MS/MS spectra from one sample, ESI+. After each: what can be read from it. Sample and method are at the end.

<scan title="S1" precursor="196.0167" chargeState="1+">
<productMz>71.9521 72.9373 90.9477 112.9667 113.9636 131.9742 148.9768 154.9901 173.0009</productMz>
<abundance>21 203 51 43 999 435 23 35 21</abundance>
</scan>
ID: Likely inorganic or metal-containing ion. Retention time: 7.7 min.

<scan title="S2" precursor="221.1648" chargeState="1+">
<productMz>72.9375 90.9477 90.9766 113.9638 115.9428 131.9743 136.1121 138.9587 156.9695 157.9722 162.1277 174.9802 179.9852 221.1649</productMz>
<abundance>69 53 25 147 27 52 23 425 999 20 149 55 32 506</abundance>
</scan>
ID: Likely inorganic or metal-containing ion. Retention time: 7.7 min.

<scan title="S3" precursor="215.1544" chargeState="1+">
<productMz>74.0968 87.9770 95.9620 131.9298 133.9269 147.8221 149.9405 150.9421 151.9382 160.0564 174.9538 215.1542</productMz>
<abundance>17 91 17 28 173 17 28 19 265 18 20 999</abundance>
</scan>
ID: Likely inorganic or metal-containing ion. Retention time: 7.7 min.

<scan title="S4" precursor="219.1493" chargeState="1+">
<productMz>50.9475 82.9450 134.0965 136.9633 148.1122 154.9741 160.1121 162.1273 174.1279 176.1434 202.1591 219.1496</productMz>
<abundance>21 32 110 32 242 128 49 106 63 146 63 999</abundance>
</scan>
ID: Likely formula C13H18N2O ([M+H]+, ion C13H19N2O+). Retention time: 7.7 min.
Fragment ions: 219.1496 = C13H19N2O+ (precursor) | 176.1434 = C12H18N+ | 174.1279 = C12H16N+ | 162.1273 = C11H16N+ | 160.1121 = C11H14N+ | 148.1122 = C10H14N+ | 134.0965 = C9H12N+

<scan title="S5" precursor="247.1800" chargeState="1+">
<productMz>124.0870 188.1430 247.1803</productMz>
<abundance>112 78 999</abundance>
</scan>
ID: The ion is C15H23N2O+. A better scan would help confirm this. Retention time: 7.7 min.

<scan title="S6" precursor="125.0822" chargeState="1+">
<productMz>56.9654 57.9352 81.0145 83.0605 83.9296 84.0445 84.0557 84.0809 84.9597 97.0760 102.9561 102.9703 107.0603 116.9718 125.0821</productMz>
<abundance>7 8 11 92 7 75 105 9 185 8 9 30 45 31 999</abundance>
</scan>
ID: Ion formula probably C5H9N4+. Retention time: 7.7 min.

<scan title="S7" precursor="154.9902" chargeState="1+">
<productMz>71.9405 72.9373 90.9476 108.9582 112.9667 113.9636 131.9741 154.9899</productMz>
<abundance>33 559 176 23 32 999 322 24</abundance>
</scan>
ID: Likely inorganic or metal-containing ion. Retention time: 7.7 min.

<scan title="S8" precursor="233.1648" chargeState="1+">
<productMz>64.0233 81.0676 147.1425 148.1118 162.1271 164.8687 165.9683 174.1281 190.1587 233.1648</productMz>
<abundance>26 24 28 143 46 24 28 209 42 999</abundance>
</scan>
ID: Likely formula C14H20N2O ([M+H]+, ion C14H21N2O+). Retention time: 7.8 min.
Fragment ions: 233.1648 = C14H21N2O+ (precursor) | 190.1587 = C13H20N+ | 174.1281 = C12H16N+ | 162.1271 = C11H16N+ | 148.1118 = C10H14N+

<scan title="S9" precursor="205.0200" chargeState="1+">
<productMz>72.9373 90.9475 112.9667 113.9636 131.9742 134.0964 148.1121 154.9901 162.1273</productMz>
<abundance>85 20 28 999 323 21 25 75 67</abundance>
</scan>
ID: Likely inorganic or metal-containing ion. Retention time: 7.8 min.

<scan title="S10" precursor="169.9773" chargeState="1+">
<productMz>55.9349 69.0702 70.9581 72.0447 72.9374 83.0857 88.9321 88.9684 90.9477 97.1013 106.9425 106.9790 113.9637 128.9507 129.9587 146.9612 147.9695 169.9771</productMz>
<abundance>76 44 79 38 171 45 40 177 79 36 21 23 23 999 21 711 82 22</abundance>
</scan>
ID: Likely inorganic or metal-containing ion. Retention time: 7.8 min.

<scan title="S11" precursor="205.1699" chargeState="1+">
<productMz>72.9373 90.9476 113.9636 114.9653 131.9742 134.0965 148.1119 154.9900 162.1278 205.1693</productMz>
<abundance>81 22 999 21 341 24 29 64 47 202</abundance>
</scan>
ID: Ion formula probably C13H21N2+. This spectrum alone may not be enough to confirm it. Much of the strong signal is not assigned to this ion. Retention time: 7.8 min.

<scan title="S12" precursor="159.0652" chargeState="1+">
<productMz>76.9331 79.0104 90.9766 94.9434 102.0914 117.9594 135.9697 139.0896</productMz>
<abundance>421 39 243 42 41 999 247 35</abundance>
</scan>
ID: Likely inorganic or metal-containing ion. Retention time: 7.8 min.

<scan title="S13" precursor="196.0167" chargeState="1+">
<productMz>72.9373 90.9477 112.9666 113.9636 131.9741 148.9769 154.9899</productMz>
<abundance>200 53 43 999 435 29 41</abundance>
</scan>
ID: Likely inorganic or metal-containing ion. Retention time: 7.9 min.

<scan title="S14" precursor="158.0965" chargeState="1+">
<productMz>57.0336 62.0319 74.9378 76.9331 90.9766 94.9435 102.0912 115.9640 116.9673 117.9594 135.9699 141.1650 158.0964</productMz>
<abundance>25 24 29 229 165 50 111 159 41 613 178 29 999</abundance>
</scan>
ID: Likely inorganic or metal-containing ion. Retention time: 7.9 min.

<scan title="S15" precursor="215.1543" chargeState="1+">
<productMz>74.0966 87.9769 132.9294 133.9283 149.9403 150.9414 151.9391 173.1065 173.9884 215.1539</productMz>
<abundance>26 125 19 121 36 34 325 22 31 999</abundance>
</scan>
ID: Likely inorganic or metal-containing ion. Retention time: 7.9 min.

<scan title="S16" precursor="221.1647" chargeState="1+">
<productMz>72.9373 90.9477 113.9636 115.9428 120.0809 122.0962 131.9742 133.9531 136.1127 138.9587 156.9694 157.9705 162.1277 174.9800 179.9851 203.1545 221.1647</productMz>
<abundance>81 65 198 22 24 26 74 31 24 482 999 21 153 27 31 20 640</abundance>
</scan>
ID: Likely inorganic or metal-containing ion. Retention time: 7.9 min.

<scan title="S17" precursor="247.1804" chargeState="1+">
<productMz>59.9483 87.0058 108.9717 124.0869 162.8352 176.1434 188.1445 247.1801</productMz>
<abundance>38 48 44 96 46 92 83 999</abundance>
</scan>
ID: The ion is C15H23N2O+. A better scan would help confirm this. Retention time: 7.9 min.

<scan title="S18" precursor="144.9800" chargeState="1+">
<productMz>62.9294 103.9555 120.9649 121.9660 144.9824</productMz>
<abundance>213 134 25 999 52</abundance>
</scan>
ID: Likely inorganic or metal-containing ion. A better scan would help confirm this. Retention time: 7.9 min.

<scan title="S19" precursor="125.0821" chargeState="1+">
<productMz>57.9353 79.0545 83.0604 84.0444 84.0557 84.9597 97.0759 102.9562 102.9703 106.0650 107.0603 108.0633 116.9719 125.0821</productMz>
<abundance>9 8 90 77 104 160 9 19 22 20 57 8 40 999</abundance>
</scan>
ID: Ion formula probably C5H9N4+. Retention time: 7.9 min.

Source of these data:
Instrument: Q Exactive
Run type: blank
Method: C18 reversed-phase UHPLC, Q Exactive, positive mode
Study: SEED - Rat Cecum
